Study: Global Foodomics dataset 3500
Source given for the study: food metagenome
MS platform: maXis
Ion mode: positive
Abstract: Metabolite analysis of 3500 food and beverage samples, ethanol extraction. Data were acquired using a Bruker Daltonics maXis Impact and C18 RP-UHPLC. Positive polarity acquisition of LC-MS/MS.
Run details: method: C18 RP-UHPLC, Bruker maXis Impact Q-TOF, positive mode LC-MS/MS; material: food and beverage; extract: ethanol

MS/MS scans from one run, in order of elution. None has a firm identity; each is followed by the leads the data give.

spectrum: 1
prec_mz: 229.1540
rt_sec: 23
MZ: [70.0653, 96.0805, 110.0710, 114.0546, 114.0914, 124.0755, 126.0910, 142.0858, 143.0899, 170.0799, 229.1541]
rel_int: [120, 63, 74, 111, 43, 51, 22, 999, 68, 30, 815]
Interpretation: [M]+ of C11H21N2O3; best candidate, uncertain: Tmap, CC(C(=O)N1CCCC1C(=O)[O-])[N+](C)(C)C.
Assigned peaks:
m/z 229.1541 C11H21N2O3+ (precursor)
m/z 142.0858 C7H12NO2+ (loss of C4H9NO)
m/z 124.0755 C7H10NO+
m/z 114.0914 C6H12NO+
m/z 114.0546 C5H8NO2+
m/z 96.0805 C6H10N+
m/z 70.0653 C4H8N+
Structure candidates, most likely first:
Tmap, CC(C(=O)N1CCCC1C(=O)[O-])[N+](C)(C)C as [M]+, p=0.68
C[N+](C)(C)CCC(=O)N1CCCC1C(=O)O as [M]+ (in silico), p=0.03
something else, p=0.29

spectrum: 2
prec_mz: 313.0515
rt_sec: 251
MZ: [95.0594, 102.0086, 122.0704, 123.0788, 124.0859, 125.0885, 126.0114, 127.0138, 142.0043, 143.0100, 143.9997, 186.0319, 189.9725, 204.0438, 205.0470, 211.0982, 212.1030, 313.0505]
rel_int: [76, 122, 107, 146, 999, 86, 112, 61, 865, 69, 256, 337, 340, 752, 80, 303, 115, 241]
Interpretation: [M+H]+ of C12H13ClN4O2S; best candidate, uncertain: Cc1cc(C)nc(NS(=O)(=O)c2ccc(N)c(Cl)c2)n1. Class: Benzene and substituted derivatives.
Assigned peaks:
m/z 313.0505 C12H14ClN4O2S+ (precursor)
m/z 211.0982 C12H11N4+
m/z 204.0438 C11H9ClN2+•
m/z 189.9725 C6H5ClNO2S+
m/z 142.0043 C6H5ClNO+
m/z 126.0114 C4H4N3S+
m/z 124.0859 C6H10N3+
m/z 123.0788 C6H9N3+•
m/z 122.0704 C6H8N3+
m/z 95.0594 C5H7N2+
Structure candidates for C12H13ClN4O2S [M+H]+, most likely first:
Cc1cc(C)nc(NS(=O)(=O)c2ccc(N)c(Cl)c2)n1, p=0.65
Cc1cc(C)nc(NS(=O)(=O)c2ccc(N)cc2Cl)n1, p=0.05
something else, p=0.30

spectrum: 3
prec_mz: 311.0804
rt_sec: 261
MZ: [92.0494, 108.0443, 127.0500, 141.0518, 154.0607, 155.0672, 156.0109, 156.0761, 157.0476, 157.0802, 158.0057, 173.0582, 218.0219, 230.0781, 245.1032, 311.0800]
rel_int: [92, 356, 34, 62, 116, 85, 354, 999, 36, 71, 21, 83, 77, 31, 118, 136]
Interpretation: Likely Sulfadimethoxine, COc1cc(NS(=O)(=O)c2ccc(N)cc2)nc(OC)n1 (C12H14N4O4S, [M+H]+). Class: Benzene and substituted derivatives.
Assigned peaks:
m/z 311.0800 C12H15N4O4S+ (precursor)
m/z 245.1032 C12H13N4O2+ (loss of H2O2S)
m/z 218.0219 C6H8N3O4S+ (*S(=O)(=O)Nc1cc(OC)nc(OC)n1)
m/z 156.0761 C6H10N3O2+ (*Nc1cc(OC)nc(OC)n1)
m/z 156.0109 C6H6NO2S+ (*S(=O)(=O)c1ccc(N)cc1)
m/z 154.0607 C6H8N3O2+ (*Nc1cc(OC)nc(OC)n1)
m/z 108.0443 C6H6NO+
m/z 92.0494 C6H6N+ (*c1ccc(N)cc1)
Structure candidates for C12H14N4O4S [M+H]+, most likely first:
Sulfadimethoxine, COc1cc(NS(=O)(=O)c2ccc(N)cc2)nc(OC)n1, p=0.79
sulphamoprine, COc1cc(OC)nc(NS(=O)(=O)c2ccc(N)cc2)n1, p=0.09
Sulfadoxine, COc1ncnc(NS(=O)(=O)c2ccc(N)cc2)c1OC, p=0.05
something else, p=0.07

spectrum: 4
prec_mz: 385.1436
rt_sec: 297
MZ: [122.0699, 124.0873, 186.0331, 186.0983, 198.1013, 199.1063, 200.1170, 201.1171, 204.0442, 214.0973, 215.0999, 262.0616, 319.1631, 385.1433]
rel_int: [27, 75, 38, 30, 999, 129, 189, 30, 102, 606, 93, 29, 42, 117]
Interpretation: Ion C18H21N6O2S+, likely [M+H]+ of C18H20N6O2S; structure open.

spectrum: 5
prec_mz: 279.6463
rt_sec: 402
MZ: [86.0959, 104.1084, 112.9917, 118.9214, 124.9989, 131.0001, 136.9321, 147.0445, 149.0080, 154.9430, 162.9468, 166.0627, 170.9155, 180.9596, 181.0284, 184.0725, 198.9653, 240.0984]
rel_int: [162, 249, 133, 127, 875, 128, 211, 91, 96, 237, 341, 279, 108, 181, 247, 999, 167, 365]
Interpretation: Reads as inorganic or metal-containing ion. A better scan would help confirm this.

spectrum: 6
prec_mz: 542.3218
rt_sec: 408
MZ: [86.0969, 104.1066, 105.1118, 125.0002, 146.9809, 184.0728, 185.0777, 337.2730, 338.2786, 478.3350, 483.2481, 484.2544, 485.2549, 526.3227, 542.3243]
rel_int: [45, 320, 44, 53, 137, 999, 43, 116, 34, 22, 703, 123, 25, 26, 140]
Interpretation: Tentative composition C26H50NNaO7P+. Class: Glycerophospholipids.
Assigned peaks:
m/z 542.3243 C26H50NNaO7P+ (precursor)
m/z 483.2481 C23H41NaO7P+ (loss of C3H9N)
m/z 337.2730 C21H37O3+
m/z 146.9809 C2H5NaO4P+
m/z 104.1066 C5H14NO+
m/z 86.0969 C5H12N+

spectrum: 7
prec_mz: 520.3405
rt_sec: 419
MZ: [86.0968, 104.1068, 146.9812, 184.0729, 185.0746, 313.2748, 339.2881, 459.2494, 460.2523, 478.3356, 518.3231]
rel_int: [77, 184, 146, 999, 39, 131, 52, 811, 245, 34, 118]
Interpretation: Tentatively the lipid LPC 18:2 (C26H50NO7P, [M+H]+).

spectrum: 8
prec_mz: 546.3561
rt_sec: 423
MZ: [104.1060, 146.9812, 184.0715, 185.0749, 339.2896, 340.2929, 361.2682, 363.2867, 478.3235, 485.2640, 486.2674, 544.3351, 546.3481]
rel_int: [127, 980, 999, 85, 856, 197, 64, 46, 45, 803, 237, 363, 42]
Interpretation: Composition C28H53NO7P+; not identified further. A better scan would help confirm this.

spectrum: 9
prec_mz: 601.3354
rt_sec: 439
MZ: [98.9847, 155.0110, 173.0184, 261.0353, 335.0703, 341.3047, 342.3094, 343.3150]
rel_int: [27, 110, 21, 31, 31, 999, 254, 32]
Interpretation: Probably LPI 18:0, C27H53O12P, as [M+H]+.
Assigned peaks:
m/z 341.3047 C21H41O3+
m/z 155.0110 C3H8O5P+

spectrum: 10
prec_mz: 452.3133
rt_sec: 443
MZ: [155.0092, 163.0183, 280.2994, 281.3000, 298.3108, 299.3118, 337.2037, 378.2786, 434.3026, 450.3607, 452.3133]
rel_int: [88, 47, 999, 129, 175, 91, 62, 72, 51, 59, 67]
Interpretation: Tentatively the lipid LPE O-17:1 (C22H46NO6P, [M+H]+).
Assigned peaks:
m/z 452.3133 C22H47NO6P+ (precursor)
m/z 434.3026 C22H45NO5P+ (loss of H2O)
m/z 298.3108 C19H40NO+
m/z 280.2994 C19H38N+
m/z 155.0092 C3H8O5P+

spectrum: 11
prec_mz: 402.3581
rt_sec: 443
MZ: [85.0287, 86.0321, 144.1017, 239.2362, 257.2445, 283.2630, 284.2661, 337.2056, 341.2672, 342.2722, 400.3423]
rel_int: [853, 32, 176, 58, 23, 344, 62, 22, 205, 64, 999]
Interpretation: Composition C23H48NO4+; not identified further. A better scan would help confirm this.
Assigned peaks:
m/z 283.2630 C18H35O2+
m/z 239.2362 C16H31O+
m/z 144.1017 C7H14NO2+
m/z 85.0287 C4H5O2+

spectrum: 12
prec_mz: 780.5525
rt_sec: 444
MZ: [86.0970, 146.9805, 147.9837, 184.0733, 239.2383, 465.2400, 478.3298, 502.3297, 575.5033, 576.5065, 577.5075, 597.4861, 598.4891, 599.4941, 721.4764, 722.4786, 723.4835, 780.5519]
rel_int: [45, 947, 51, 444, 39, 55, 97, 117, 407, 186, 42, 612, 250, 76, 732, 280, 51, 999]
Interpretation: Ion C42H80NNaO8P+, likely [M+Na]+ of C42H80NO8P; structure open. Class: Glycerophospholipids.
Assigned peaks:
m/z 721.4764 C39H71NaO8P+ (loss of C3H9N)
m/z 575.5033 C37H67O4+
m/z 502.3297 C26H49NO6P+
m/z 478.3298 C24H49NO6P+
m/z 146.9805 C2H5NaO4P+
m/z 86.0970 C5H12N+

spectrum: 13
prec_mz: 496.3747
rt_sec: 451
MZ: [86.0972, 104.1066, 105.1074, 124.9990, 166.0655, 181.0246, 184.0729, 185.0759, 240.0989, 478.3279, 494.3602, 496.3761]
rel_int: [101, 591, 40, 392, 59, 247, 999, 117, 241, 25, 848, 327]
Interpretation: Probably LPC O-17:0, C25H54NO6P, as [M+H]+.
Assigned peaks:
m/z 496.3761 C25H55NO6P+ (precursor)
m/z 240.0989 C8H19NO5P+
m/z 124.9990 C2H6O4P+
m/z 104.1066 C5H14NO+
m/z 86.0972 C5H12N+

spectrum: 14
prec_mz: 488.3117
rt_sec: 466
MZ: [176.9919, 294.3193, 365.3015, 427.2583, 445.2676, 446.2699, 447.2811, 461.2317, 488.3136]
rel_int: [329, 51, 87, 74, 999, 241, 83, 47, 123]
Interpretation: Tentatively the lipid LPE O-18:1 (C23H48NO6P, [M+Na]+).
Assigned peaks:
m/z 488.3136 C23H48NNaO6P+ (precursor)
m/z 445.2676 C21H43NaO6P+ (loss of C2H5N)
m/z 427.2583 C21H41NaO5P+ (loss of C2H7NO)
m/z 365.3015 C21H42NaO3+
m/z 176.9919 C3H7NaO5P+

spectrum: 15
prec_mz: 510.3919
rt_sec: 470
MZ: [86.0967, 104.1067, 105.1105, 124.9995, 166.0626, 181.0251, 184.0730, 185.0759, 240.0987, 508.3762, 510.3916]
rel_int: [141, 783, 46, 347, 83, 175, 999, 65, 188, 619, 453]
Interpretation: Ion C26H57NO6P+, likely [M+H]+ of C26H56NO6P; structure open. Class: Glycerophospholipids.
Assigned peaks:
m/z 510.3916 C26H57NO6P+ (precursor)
m/z 240.0987 C8H19NO5P+
m/z 181.0251 C5H10O5P+
m/z 166.0626 C5H13NO3P+
m/z 124.9995 C2H6O4P+
m/z 104.1067 C5H14NO+
m/z 86.0967 C5H12N+

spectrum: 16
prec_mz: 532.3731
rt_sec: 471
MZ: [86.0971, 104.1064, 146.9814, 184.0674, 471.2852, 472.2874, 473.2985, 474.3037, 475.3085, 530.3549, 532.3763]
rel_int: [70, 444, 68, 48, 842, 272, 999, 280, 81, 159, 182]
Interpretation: Tentatively the lipid LPC O-18:0 (C26H56NO6P, [M+Na]+).

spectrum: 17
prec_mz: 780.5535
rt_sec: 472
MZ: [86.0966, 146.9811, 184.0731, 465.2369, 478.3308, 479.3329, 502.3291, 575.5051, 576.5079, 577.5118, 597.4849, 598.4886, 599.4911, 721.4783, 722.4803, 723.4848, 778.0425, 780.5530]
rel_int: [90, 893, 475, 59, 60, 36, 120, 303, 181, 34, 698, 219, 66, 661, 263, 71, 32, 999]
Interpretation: Ion C42H80NNaO8P+, likely [M+Na]+ of C42H80NO8P; structure open. Class: Glycerophospholipids.
Assigned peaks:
m/z 780.5530 C42H80NNaO8P+ (precursor)
m/z 721.4783 C39H71NaO8P+ (loss of C3H9N)
m/z 502.3291 C26H49NO6P+
m/z 478.3308 C24H49NO6P+
m/z 465.2369 C23H39NaO6P+
m/z 146.9811 C2H5NaO4P+
m/z 86.0966 C5H12N+

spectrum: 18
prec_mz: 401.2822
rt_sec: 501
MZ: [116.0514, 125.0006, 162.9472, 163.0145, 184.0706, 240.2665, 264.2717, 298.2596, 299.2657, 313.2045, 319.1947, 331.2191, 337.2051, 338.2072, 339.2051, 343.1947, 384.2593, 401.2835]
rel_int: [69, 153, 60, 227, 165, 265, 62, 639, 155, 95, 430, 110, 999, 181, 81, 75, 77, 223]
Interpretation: Ion C21H41N2O3S+, likely [M+H]+ of C21H40N2O3S; structure open. Class: Carboxylic acids and derivatives. A better scan would help confirm this.
Assigned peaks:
m/z 401.2835 C21H41N2O3S+ (precursor)
m/z 337.2051 C19H31NO2S+•
m/z 331.2191 C20H31N2S+ (loss of CH10O3)
m/z 319.1947 C19H29NOS+•
Structure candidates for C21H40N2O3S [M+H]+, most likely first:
CCCCCCCCCCCCCCCC1NC(C(=O)NCC(=O)O)CS1 (in silico), p=0.15
something else, p=0.85

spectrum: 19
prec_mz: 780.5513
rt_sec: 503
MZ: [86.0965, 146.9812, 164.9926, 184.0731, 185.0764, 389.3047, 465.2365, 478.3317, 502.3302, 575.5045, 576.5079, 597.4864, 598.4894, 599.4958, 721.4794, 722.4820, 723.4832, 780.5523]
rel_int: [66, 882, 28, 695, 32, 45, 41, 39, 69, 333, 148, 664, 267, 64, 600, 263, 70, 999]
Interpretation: Ion C42H80NNaO8P+, likely [M+Na]+ of C42H80NO8P; structure open. Class: Glycerophospholipids.
Assigned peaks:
m/z 721.4794 C39H71NaO8P+ (loss of C3H9N)
m/z 502.3302 C26H49NO6P+
m/z 465.2365 C23H39NaO6P+
m/z 389.3047 C25H41O3+
m/z 146.9812 C2H5NaO4P+
m/z 86.0965 C5H12N+

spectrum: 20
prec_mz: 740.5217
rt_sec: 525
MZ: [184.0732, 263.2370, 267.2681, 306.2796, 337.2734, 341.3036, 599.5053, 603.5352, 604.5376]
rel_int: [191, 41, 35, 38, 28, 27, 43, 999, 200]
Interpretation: Tentative composition C41H75NO8P+. Class: Glycerophospholipids.
Assigned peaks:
m/z 603.5352 C39H71O4+
m/z 599.5053 C39H67O4+
m/z 263.2370 C18H31O+

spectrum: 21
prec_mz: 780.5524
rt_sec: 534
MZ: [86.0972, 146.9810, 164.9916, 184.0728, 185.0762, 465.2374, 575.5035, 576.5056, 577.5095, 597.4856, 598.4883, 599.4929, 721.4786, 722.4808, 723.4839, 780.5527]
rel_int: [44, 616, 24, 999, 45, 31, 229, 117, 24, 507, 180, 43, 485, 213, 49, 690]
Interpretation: Tentative composition C42H80NNaO8P+. Class: Glycerophospholipids.
Assigned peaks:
m/z 780.5527 C42H80NNaO8P+ (precursor)
m/z 721.4786 C39H71NaO8P+ (loss of C3H9N)
m/z 575.5035 C37H67O4+
m/z 146.9810 C2H5NaO4P+
m/z 86.0972 C5H12N+

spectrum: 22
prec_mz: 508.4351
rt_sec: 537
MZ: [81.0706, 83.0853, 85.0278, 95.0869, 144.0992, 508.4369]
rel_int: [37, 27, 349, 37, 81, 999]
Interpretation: Composition C31H58NO4+; not identified further. Class: Fatty Acyls. A better scan would help confirm this.
Assigned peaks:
m/z 508.4369 C31H58NO4+ (precursor)
m/z 85.0278 C4H5O2+
m/z 83.0853 C6H11+
m/z 81.0706 C6H9+

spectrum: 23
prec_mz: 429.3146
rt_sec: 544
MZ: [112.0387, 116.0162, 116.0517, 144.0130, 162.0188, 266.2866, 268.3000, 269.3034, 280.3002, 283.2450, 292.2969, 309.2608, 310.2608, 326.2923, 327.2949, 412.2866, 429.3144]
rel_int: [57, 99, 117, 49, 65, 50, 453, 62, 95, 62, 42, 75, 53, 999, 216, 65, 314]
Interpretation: Ion C23H45N2O3S+, likely [M+H]+ of C23H44N2O3S; structure open. Class: Carboxylic acids and derivatives.
Assigned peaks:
m/z 429.3144 C23H45N2O3S+ (precursor)
m/z 412.2866 C23H42NO3S+ (loss of NH3)
m/z 309.2608 C20H37S+
m/z 283.2450 C18H35S+
m/z 280.3002 C19H38N+
m/z 268.3000 C18H38N+
m/z 116.0517 C5H10NS+
m/z 116.0162 C4H6NOS+
m/z 112.0387 C5H6NO2+
Structure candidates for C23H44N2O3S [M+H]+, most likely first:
CCCCCCCCCCCCCCCCCC1NC(C(=O)NCC(=O)O)CS1 (in silico), p=0.10
CCCCCCCCC=CCCCCCCCCNC(CS)C(=O)NCC(=O)O (in silico), p=0.07
something else, p=0.83

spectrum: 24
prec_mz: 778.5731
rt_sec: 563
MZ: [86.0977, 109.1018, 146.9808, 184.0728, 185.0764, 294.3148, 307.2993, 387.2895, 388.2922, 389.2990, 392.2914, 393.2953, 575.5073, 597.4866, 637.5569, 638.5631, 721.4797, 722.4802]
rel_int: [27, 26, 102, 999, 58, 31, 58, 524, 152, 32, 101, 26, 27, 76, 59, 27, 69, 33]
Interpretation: Tentative composition C45H81NO7P+. Class: Glycerophospholipids.
Assigned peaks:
m/z 637.5569 C43H73O3+
m/z 392.2914 C20H43NO4P+
m/z 387.2895 C25H39O3+
m/z 307.2993 C21H39O+

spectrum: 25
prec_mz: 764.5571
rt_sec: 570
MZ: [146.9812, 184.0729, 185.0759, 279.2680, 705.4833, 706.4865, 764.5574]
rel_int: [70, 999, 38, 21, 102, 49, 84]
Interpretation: Tentative composition C42H80NNaO7P+.
Assigned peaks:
m/z 764.5574 C42H80NNaO7P+ (precursor)
m/z 705.4833 C39H71NaO7P+ (loss of C3H9N)
m/z 146.9812 C2H5NaO4P+
